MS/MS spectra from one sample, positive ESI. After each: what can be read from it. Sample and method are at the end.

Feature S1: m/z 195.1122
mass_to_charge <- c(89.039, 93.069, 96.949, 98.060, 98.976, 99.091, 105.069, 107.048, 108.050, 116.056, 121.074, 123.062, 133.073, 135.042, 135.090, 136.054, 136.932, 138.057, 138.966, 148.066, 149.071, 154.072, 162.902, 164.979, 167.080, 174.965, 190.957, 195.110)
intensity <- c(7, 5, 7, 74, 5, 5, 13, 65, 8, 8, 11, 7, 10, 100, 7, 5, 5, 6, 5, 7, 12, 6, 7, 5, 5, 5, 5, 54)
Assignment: The ion at 98.060 would be the monomer if this is a proton-bound dimer. Mass differences fit C2H6O to 149.071. Low-mass fragments fit 99.091 C5H11N2+, 98.060 C5H8NO+, 93.069 C7H9+. No confident formula. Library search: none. RT 132 s.

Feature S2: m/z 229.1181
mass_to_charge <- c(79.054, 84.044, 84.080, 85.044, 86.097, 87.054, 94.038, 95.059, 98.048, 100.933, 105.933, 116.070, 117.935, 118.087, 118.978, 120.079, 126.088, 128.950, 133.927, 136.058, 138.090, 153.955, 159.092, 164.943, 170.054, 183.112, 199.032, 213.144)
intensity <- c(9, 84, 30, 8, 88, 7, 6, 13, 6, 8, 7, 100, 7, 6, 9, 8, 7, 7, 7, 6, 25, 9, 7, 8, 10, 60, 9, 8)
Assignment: Likely formula C10H16N2O4 ([M+H]+, ion C10H17N2O4+). Class: Carboxylic acids and derivatives. Confidence 0.74. RT 134 s.
Peaks: m/z 79.054 C6H7+ (loss of C4H10N2O4); m/z 84.044 C4H6NO+ (loss of C6H11NO3); m/z 84.080 C5H10N+ (loss of C5H7NO4); m/z 86.097 C5H12N+ (loss of C5H5NO4); m/z 87.054 C3H7N2O+ (loss of C7H10O3); m/z 116.070 C5H10NO2+ (loss of C5H7NO2); m/z 118.087 C5H12NO2+ (loss of C5H5NO2); m/z 138.090 C8H12NO+ (loss of C2H5NO3); m/z 183.112 C9H15N2O2+ (loss of CH2O2)

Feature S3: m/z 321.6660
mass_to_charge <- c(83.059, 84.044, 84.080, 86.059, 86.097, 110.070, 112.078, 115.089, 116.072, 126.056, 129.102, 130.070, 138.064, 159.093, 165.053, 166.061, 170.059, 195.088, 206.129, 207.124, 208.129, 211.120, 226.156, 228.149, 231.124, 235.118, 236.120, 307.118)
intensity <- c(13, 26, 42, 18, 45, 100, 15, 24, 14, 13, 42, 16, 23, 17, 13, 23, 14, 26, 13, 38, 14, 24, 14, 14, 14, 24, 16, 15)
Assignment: Low-mass fragments fit 110.070 C5H8N3+, 86.097 C5H12N+, 84.080 C5H10N+, 84.044 C4H6NO+. No confident formula. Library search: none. RT 134 s.

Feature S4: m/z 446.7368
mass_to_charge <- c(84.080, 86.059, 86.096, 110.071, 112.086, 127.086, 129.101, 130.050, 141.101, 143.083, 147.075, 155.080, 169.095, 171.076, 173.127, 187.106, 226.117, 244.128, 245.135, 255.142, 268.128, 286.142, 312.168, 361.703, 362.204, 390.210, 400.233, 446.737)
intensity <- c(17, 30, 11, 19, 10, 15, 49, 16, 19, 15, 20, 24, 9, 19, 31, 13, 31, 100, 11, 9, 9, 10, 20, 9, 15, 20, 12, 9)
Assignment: Low-mass fragments fit 171.076 C7H11N2O3+, 147.075 C5H11N2O3+, 130.050 C5H8NO3+, 112.086 C5H10N3+, 110.071 C5H8N3+, 86.096 C5H12N+. No confident formula. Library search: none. RT 134 s.

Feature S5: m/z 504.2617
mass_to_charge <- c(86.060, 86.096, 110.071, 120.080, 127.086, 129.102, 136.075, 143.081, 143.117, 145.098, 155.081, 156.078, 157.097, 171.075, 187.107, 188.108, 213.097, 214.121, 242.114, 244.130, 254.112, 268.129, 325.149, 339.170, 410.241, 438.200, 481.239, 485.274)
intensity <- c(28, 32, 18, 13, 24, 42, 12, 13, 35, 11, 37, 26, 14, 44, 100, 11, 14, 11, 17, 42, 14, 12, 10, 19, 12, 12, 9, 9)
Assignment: Low-mass fragments fit 155.081 C7H11N2O2+, 143.117 C7H15N2O+, 143.081 C6H11N2O2+, 136.075 C8H10NO+, 129.102 C6H13N2O+, 120.080 C8H10N+, 110.071 C5H8N3+, 86.096 C5H12N+, 86.060 C4H8NO+. No confident formula. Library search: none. RT 142 s.

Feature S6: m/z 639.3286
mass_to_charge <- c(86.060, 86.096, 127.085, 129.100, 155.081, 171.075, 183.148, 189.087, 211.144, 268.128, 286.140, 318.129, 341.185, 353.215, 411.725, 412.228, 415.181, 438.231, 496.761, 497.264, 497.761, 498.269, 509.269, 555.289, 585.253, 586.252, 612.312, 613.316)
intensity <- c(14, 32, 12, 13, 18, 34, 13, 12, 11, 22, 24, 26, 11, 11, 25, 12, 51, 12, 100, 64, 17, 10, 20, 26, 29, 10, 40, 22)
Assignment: Low-mass fragments fit 171.075 C7H11N2O3+, 155.081 C7H11N2O2+, 86.096 C5H12N+, 86.060 C4H8NO+. No confident formula. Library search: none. RT 144 s.

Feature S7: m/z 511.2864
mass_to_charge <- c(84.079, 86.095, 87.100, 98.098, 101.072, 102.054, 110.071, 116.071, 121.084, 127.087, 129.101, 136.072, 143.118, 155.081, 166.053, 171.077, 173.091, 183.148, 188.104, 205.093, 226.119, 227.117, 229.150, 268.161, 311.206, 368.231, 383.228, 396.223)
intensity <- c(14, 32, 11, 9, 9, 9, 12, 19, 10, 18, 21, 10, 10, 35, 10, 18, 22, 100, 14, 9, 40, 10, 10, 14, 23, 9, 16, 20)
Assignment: Best ion formula, uncertain: C23H39N6O7+. Confidence 0.55. RT 144 s.
Peaks: m/z 86.095 C5H12N+; m/z 101.072 C4H9N2O+; m/z 102.054 C4H8NO2+; m/z 110.071 C5H8N3+; m/z 116.071 C5H10NO2+; m/z 127.087 C6H11N2O+; m/z 129.101 C6H13N2O+; m/z 136.072 C3H10N3O3+; m/z 143.118 C7H15N2O+; m/z 155.081 C7H11N2O2+; m/z 173.091 C7H13N2O3+; m/z 183.148 C10H19N2O+; m/z 205.093 C6H13N4O4+; m/z 226.119 C10H16N3O3+; m/z 227.117 C14H15N2O+; m/z 268.161 C8H22N5O5+; m/z 383.228 C18H31N4O5+ (loss of C5H8N2O2); m/z 396.223 C18H30N5O5+ (loss of C5H9NO2)

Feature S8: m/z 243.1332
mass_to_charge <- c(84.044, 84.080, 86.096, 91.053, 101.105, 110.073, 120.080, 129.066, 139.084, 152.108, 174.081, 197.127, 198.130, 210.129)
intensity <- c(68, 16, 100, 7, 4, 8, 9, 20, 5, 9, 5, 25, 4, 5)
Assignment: Likely formula C11H18N2O4 ([M+H]+, ion C11H19N2O4+). Class: Carboxylic acids and derivatives. Confidence 0.81. RT 146 s.
Chance of each structure: Pyroglutamylleucine, CC(C)CC(NC(=O)C1CCC(=O)N1)C(=O)O as [M+H]+ (0.10); gamma-Glu-Ile, CCC(C)C(NC(=O)CCC(N)C(=O)O)C(=O)O as [M+H-H2O]+ (0.04); PyroglutamylIsoleucine, CCC(C)C(NC(=O)C1CCC(=O)N1)C(=O)O as [M+H]+ (0.04); not listed (0.82)
Peaks: m/z 84.044 C4H6NO+ (loss of C7H13NO3); m/z 84.080 C5H10N+ (loss of C6H9NO4); m/z 86.096 C5H12N+ (loss of C6H7NO4); m/z 91.053 C7H7+ (loss of C4H12N2O4); m/z 120.080 C8H10N+ (loss of C3H9NO4); m/z 129.066 C5H9N2O2+ (loss of C6H10O2); m/z 197.127 C10H17N2O2+ (loss of CH2O2)

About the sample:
Sample origin: Cutibacterium acnes
Acquired on: maXis
Sample metadata: method: polar C18 reverse phase, positive ESI, maXis Q-ToF; medium: fecal culture medium with bile salts; strain: Propionibacterium acnes HL072PA1; time: 72 h anaerobic incubation; material: bacterial culture; extract: methanol
Title: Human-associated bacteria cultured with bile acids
